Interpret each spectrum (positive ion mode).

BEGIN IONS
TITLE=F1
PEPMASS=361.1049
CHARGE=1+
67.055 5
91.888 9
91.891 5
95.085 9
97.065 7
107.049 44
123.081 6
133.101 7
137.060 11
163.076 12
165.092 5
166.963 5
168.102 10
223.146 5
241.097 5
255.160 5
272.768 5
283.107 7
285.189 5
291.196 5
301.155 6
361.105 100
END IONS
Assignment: Likely Demethoxycurcumin, COc1cc(C=CC(=O)CC(=O)C=Cc2ccc(O)cc2)ccc1O (C20H18O5, [M+Na]+). This ion alone may not settle the call. Eluted at 3.9 min.

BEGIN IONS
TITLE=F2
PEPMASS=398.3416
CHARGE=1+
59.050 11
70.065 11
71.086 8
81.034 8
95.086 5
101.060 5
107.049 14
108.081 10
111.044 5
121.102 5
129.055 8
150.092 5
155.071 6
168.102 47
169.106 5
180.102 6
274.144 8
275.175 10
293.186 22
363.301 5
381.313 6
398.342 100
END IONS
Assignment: Tentative composition C27H44NO+. This ion alone may not settle the call. Eluted at 3.9 min.

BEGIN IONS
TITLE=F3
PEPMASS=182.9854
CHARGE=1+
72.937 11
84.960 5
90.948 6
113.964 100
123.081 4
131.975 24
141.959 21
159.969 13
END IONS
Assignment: Likely inorganic or metal-containing ion. Eluted at 3.9 min.

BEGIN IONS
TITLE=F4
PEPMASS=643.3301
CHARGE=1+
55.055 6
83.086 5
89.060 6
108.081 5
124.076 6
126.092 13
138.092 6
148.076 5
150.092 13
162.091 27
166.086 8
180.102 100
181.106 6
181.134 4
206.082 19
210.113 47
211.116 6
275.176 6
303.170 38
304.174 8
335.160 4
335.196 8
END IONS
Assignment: Tentative composition C28H47N6O11+. The call may need more than this one scan. Eluted at 3.9 min.

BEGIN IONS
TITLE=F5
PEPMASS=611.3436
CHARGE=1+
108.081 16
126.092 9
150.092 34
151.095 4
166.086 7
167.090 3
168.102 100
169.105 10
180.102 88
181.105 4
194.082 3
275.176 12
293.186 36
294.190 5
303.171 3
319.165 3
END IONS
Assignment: Tentative composition C33H47N4O7+. Likely class: Tetrapyrroles and derivatives. Eluted at 3.9 min.

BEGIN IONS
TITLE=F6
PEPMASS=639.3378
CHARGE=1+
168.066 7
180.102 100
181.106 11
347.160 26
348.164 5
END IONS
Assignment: Ion C34H47N4O8+, likely [M+H]+ of C34H46N4O8; structure open. Eluted at 3.9 min.

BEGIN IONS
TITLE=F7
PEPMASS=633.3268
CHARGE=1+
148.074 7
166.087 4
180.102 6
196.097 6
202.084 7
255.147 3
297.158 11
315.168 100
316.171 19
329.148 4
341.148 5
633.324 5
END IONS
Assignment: Ion C33H46N4NaO7+, likely [M+Na]+ of C33H46N4O7; structure open. Likely class: Tetrapyrroles and derivatives. This ion alone may not settle the call. Eluted at 3.9 min.

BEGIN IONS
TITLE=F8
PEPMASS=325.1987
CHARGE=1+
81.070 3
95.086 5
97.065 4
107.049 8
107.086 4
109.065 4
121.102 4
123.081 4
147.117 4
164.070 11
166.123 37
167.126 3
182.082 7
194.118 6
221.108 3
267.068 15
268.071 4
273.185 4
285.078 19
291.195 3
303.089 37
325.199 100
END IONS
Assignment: Composition C16H30NaO5+; not identified further. This ion alone may not settle the call. Much of the strong signal is not assigned to this ion. Eluted at 3.9 min.

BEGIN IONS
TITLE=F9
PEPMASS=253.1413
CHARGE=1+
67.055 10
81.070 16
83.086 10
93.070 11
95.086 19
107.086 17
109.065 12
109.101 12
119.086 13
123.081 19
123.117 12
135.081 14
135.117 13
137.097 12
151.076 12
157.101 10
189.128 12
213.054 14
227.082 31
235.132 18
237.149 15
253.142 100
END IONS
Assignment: Tentative composition C12H22NaO4+. Eluted at 3.9 min.

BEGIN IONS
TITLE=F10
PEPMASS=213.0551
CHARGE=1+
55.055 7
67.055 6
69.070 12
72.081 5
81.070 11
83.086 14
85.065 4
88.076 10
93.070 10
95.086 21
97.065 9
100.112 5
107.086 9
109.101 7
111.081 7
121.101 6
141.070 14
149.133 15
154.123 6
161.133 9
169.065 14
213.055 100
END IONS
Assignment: Composition C13H9O3+; not identified further. Eluted at 3.9 min.

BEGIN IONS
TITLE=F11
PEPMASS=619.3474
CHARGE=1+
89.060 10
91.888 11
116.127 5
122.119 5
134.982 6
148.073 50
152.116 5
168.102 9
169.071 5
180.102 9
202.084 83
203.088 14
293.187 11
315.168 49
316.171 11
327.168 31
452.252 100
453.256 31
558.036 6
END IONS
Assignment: Likely Stercobilinogen, CCC1C(=O)NC(Cc2[nH]c(Cc3[nH]c(CC4NC(=O)C(C)C4CC)c(C)c3CCC(=O)O)c(CCC(=O)O)c2C)C1C (C33H48N4O6, [M+Na]+). Likely class: Tetrapyrroles and derivatives. Eluted at 4.0 min.
Candidates for C33H48N4O6 [M+Na]+, with the chance of each: Stercobilinogen, CCC1C(=O)NC(Cc2[nH]c(Cc3[nH]c(CC4NC(=O)C(C)C4CC)c(C)c3CCC(=O)O)c(CCC(=O)O)c2C)C1C 70% | other 30%

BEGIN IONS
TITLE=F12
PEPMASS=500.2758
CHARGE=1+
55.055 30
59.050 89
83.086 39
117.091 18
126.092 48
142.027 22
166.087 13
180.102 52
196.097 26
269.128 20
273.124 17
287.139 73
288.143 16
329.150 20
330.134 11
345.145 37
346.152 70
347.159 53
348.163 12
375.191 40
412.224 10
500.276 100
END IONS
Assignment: Tentative composition C27H38N3O6+. Eluted at 4.0 min.

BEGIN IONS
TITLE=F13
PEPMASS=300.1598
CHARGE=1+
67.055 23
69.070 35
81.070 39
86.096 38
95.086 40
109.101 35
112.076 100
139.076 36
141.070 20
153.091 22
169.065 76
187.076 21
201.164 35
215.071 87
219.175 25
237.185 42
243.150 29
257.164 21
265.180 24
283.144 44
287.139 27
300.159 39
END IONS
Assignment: Peaks explained: 215.071 C13H11O3+, 169.065 C12H9O+, 112.076 C6H10NO+. Tentative composition C18H22NO3+. Eluted at 4.0 min.
Candidates, with the chance of each: O=C(C=CC=CC=Cc1ccc(O)c(O)c1)N1CCCCC1 as [M+H]+ 10% | 4-Nitroestra-1,3,5(10)-triene-3,17beta-diol, CC12CCC3c4ccc(O)c([N+](=O)[O-])c4CCC3C1CCC2O as [M+H-H2O]+ 3% | O=C(CC=CC=Cc1ccc2c(c1)OCO2)N1CCCCC1 as [M+H]+ 3% | other 84%

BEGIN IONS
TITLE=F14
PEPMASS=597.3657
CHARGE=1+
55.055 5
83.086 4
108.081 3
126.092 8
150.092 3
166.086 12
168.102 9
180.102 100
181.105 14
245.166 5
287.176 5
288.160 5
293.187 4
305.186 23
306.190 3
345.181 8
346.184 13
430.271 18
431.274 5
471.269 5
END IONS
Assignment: [M+H]+ of C33H48N4O6; best candidate, uncertain: Stercobilinogen, CCC1C(=O)NC(Cc2[nH]c(Cc3[nH]c(CC4NC(=O)C(C)C4CC)c(C)c3CCC(=O)O)c(CCC(=O)O)c2C)C1C. Likely class: Tetrapyrroles and derivatives. Eluted at 4.0 min.
Candidates for C33H48N4O6 [M+H]+, with the chance of each: Stercobilinogen, CCC1C(=O)NC(Cc2[nH]c(Cc3[nH]c(CC4NC(=O)C(C)C4CC)c(C)c3CCC(=O)O)c(CCC(=O)O)c2C)C1C 59% | other 41%

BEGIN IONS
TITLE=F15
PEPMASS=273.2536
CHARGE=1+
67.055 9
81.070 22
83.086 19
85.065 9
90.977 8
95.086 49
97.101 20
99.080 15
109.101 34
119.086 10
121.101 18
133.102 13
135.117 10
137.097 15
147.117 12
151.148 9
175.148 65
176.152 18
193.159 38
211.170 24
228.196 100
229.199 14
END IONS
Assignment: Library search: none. Candidate ion formulas, none certain: C15H33N2O2+ (73% of fragment height). Neutral losses: C2H7N to 228.196. Fragments with one fitting formula: 109.101 C8H13+, 95.086 C7H11+, 81.070 C6H9+. Eluted at 4.0 min.

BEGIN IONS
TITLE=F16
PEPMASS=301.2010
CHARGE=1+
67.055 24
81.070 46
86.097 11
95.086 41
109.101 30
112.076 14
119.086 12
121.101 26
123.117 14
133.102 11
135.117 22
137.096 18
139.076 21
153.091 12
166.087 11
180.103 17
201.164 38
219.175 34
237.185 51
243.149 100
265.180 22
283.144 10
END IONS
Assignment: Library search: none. Formula: undetermined. Neutral losses: 2 H2O to 265.180, CH2O2 + H2O to 237.185. Fragments with one fitting formula: 109.101 C8H13+, 95.086 C7H11+, 81.070 C6H9+. Eluted at 4.0 min.

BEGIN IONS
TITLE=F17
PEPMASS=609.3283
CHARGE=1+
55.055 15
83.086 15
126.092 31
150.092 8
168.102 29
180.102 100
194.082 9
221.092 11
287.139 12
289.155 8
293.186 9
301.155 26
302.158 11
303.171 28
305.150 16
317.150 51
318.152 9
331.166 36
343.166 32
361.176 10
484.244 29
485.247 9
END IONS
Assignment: Ion C33H45N4O7+, likely [M+H]+ of C33H44N4O7; structure open. Likely class: Tetrapyrroles and derivatives. Eluted at 4.1 min.

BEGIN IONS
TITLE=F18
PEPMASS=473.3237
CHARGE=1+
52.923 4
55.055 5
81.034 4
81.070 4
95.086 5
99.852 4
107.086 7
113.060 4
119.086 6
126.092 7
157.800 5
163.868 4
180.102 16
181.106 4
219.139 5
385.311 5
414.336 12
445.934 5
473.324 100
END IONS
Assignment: Composition C27H46NaO5+; not identified further. This ion alone may not settle the call. Eluted at 4.1 min.

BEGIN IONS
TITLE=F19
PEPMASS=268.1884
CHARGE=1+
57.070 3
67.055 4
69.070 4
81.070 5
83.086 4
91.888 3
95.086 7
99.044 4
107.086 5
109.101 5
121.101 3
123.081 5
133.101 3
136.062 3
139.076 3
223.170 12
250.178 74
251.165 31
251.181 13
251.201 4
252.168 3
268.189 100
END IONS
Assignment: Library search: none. Formula: undetermined. Neutral losses: H2O to 250.178. Fragments with one fitting formula: 83.086 C6H11+, 69.070 C5H9+, 67.055 C5H7+. Eluted at 4.1 min.

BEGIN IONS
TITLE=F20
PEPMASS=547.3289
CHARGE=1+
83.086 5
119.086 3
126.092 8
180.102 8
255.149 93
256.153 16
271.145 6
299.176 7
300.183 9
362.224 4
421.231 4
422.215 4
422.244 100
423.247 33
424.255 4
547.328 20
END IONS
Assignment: Main product ions: 422.244 C25H32N3O3+, 255.149 C16H19N2O+, 126.092 C7H12NO+. Ion C32H43N4O4+, likely [M+H]+ of C32H42N4O4; structure open. Eluted at 4.1 min.

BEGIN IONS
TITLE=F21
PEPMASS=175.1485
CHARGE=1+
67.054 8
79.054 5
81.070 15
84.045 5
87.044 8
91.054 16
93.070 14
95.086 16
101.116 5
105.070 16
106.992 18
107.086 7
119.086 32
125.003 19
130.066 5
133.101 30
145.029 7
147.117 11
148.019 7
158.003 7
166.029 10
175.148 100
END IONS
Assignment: Tentative composition C13H19+. Possibly formed in the source. Eluted at 4.1 min.

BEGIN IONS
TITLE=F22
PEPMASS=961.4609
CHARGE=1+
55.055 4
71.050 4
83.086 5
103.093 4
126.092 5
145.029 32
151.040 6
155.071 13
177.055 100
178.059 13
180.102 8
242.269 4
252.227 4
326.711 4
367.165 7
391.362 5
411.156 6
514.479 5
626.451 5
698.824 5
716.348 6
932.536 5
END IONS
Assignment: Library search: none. Formula: undetermined. Fragments with one fitting formula: 155.071 C8H11O3+, 126.092 C7H12NO+. Eluted at 4.1 min.
